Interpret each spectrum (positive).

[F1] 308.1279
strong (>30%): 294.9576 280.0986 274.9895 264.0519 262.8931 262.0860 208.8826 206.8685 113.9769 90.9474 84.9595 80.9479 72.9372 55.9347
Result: Probably not a sample metabolite as such: iron adduct ion, FeC12H28O5+. A better scan would help confirm this. Elutes at 800 s. Energy setting: 32.

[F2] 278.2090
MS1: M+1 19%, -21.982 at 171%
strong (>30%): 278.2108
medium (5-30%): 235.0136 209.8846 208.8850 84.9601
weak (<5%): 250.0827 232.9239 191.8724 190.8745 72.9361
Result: Ion formula C15H29NNaO2+; adduct and structure open. Another ion of the same compound would help confirm this. Elutes at 802 s. Energy setting: 32.

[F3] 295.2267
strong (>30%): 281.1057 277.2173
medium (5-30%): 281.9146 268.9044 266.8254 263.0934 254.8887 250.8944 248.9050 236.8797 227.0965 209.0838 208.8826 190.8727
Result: Ion formula C18H31O3+; adduct and structure open. A better scan would help confirm this. Some main peaks are unassigned, so the spectrum may be mixed. The spectrum may be mixed. Elutes at 801 s. Energy setting: 32.

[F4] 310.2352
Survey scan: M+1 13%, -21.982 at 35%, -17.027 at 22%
strong (>30%): 310.2344 [C16H33NNaO3+ precursor] 278.2094 [C15H29NNaO2+]
medium (5-30%): 278.2791
weak (<5%): 296.9155 284.8789 236.8792 218.8672 209.8843 208.8833 202.8738 149.8892 84.9596 80.9481 72.9367
Result: [M+Na]+ of C16H33NO3; a weak lead is Lauryl diethanolamide, CCCCCCCCCCCC(=O)N(CCO)CCO or something close to it. Another ion of the same compound would help confirm this. Elutes at 801 s. Energy setting: 32.

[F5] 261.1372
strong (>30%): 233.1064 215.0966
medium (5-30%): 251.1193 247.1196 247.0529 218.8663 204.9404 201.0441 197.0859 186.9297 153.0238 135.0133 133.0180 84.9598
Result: Likely metal adduct ion. The spectrum may be mixed. Elutes at 800 s. Energy setting: 32.

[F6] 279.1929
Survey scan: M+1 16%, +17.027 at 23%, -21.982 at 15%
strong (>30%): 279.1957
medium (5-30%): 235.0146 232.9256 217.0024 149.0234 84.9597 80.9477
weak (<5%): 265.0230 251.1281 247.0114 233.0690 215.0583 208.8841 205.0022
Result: No formula scored well. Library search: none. Elutes at 802 s. Energy setting: 32.

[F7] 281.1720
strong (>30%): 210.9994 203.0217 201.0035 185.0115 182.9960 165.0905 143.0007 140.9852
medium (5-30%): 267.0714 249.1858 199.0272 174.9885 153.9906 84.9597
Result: No formula scored well. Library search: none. The spectrum may be mixed. Elutes at 800 s. Energy setting: 32.

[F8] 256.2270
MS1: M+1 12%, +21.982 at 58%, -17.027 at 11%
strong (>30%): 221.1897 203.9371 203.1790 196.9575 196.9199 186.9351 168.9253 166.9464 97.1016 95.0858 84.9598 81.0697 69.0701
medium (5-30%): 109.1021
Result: Best ion formula, uncertain: C15H30NO2+. Some main peaks are unassigned, so the spectrum may be mixed. Elutes at 801 s. Energy setting: 32.

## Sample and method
Species: Homo sapiens
Instrument: Thermo Q Exactive HF-X Orbitrap
Run type: standard
Material: NIST SRM 1950 blood plasma
Sample: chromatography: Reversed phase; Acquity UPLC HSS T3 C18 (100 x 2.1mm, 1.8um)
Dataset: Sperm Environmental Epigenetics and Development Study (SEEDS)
